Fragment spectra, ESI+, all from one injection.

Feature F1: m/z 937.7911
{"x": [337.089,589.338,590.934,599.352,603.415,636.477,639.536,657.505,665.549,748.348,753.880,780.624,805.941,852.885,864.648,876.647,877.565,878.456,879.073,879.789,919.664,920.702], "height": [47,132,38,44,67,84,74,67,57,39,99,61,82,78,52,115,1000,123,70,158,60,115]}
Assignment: Best ion formula, uncertain: C59H105N2O6+. Another ion of the same compound would help confirm this. It comes off at 26.6 min.

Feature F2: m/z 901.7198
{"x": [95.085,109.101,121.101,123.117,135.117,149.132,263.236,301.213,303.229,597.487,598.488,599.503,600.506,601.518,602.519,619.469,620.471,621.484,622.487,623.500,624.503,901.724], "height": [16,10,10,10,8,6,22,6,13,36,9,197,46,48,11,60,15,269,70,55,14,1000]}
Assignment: Best ion formula, uncertain: C57H98NaO6+. It comes off at 26.6 min.
Assigned peaks: 901.724 precursor; 601.518 C39H69O4+; 599.503 C39H67O4+; 597.487 C39H65O4+; 303.229 C18H32NaO2+; 263.236 C18H31O+; 95.085 C7H11+

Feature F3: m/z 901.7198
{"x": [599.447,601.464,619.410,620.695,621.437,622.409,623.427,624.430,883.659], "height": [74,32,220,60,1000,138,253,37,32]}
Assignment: The ion is C57H98NaO6+. A better scan would help confirm this. It comes off at 26.6 min.

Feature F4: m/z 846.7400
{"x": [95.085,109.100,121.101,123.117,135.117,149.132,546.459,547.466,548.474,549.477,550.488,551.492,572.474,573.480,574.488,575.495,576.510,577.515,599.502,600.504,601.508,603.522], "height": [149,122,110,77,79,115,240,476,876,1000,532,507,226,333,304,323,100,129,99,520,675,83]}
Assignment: Best ion formula, uncertain: C53H98NO6+. What was isolated is the M+2 isotope of that ion. It comes off at 26.7 min.

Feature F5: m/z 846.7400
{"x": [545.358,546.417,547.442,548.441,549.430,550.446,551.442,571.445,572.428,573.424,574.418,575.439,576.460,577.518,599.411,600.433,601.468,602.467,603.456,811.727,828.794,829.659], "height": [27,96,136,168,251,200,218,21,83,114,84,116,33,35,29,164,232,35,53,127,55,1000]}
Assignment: Best ion formula, uncertain: C53H98NO6+. What was isolated is the M+2 isotope of that ion. It comes off at 26.7 min.

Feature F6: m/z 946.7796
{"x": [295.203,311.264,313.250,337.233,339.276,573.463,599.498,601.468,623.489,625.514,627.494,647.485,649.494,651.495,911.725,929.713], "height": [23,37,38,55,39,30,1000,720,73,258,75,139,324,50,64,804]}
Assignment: The ion is C61H104NO6+. It comes off at 26.7 min.

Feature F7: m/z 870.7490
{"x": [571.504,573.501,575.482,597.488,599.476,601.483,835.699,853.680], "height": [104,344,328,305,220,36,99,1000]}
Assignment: Best ion formula, uncertain: C55H100NO6+. Some main peaks are unassigned, so the spectrum may be mixed. It comes off at 26.7 min.

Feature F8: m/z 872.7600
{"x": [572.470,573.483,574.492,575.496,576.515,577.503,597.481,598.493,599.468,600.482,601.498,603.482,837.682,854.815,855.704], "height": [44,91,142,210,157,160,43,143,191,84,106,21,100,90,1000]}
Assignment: Best ion formula, uncertain: C55H100NO6+. What was isolated is the M+2 isotope of that ion. It comes off at 26.7 min.

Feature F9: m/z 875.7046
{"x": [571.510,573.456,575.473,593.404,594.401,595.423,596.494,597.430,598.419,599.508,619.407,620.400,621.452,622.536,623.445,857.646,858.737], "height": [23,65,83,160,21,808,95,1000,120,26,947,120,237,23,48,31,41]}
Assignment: The ion is C55H96NaO6+. A better scan would help confirm this. It comes off at 26.7 min.

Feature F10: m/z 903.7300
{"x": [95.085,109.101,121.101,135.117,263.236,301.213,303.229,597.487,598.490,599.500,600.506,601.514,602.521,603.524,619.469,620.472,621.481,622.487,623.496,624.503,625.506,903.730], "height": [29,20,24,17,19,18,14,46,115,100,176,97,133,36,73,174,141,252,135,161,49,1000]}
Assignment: Low-mass fragments fit 135.117 C10H15+, 121.101 C9H13+, 109.101 C8H13+, 95.085 C7H11+. It comes off at 26.7 min.

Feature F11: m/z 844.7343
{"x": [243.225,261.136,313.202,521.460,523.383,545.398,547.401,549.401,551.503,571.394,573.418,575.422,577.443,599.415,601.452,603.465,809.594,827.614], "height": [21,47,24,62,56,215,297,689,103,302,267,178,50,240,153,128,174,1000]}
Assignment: Best ion formula, uncertain: C53H98NO6+. Some main peaks are unassigned, so the spectrum may be mixed. It comes off at 26.8 min.

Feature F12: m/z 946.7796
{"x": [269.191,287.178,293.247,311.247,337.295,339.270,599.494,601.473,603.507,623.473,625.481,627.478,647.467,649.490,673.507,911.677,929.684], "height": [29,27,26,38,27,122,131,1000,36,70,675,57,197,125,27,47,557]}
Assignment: Best ion formula, uncertain: C61H104NO6+. It comes off at 26.8 min.

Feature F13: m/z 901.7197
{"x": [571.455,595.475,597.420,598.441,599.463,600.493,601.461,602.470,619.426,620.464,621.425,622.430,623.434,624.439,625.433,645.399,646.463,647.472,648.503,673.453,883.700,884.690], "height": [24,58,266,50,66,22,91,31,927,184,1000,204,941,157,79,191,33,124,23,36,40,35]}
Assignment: The ion is C57H98NaO6+. A better scan would help confirm this. It comes off at 26.8 min.

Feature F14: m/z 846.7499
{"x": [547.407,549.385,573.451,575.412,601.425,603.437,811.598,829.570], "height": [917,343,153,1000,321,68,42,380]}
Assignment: Best ion formula, uncertain: C53H100NO6+. Some main peaks are unassigned, so the spectrum may be mixed. It comes off at 26.9 min.

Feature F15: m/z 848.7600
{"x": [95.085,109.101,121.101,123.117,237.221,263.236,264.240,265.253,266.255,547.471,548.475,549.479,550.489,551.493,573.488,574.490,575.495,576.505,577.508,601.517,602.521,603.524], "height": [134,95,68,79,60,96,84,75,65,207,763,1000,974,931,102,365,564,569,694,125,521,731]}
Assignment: Best ion formula, uncertain: C53H100NO6+. What was isolated is the M+2 isotope of that ion. It comes off at 27.0 min.

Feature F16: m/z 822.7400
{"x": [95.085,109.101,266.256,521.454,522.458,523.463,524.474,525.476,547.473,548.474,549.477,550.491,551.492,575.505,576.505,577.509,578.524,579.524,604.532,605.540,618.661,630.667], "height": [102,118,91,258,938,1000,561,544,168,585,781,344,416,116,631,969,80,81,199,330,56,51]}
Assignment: Best ion formula, uncertain: C51H98NO6+. What was isolated is the M+2 isotope of that ion. It comes off at 27.0 min.

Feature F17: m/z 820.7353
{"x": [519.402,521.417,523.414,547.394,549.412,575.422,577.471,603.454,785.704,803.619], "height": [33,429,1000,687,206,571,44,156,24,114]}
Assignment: The ion is C51H98NO6+. A better scan would help confirm this. Some main peaks are unassigned, so the spectrum may be mixed. It comes off at 27.0 min.

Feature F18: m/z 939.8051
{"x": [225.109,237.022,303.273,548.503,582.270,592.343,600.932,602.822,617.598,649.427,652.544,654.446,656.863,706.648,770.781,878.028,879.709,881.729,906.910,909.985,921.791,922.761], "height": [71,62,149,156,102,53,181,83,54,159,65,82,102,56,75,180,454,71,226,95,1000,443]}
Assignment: Best ion formula, uncertain: C59H107N2O6+. Another ion of the same compound would help confirm this. It comes off at 27.1 min.

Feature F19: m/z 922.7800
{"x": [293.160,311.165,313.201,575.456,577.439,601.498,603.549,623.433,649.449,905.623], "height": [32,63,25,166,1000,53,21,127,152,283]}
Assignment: The ion is C59H104NO6+. A better scan would help confirm this. It comes off at 27.2 min.

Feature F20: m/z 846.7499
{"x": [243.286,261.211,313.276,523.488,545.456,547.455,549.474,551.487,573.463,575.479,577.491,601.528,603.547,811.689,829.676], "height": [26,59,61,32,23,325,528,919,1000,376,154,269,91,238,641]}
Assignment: Best ion formula, uncertain: C53H100NO6+. A better scan would help confirm this. Some main peaks are unassigned, so the spectrum may be mixed. It comes off at 27.2 min.

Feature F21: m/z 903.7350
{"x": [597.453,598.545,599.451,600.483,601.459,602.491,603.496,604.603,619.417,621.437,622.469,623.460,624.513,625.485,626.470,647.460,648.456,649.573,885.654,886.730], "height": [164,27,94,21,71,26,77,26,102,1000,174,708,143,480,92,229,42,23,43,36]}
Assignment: The ion is C57H100NaO6+. A better scan would help confirm this. It comes off at 27.2 min.

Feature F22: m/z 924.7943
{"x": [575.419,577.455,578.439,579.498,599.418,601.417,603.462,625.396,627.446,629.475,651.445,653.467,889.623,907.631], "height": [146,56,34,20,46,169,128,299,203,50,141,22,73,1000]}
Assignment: The ion is C59H106NO6+. A better scan would help confirm this. Some main peaks are unassigned, so the spectrum may be mixed. It comes off at 27.3 min.

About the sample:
Organism or sample type: Homo sapiens
Mass spectrometer: LTQ Velos ETD
Study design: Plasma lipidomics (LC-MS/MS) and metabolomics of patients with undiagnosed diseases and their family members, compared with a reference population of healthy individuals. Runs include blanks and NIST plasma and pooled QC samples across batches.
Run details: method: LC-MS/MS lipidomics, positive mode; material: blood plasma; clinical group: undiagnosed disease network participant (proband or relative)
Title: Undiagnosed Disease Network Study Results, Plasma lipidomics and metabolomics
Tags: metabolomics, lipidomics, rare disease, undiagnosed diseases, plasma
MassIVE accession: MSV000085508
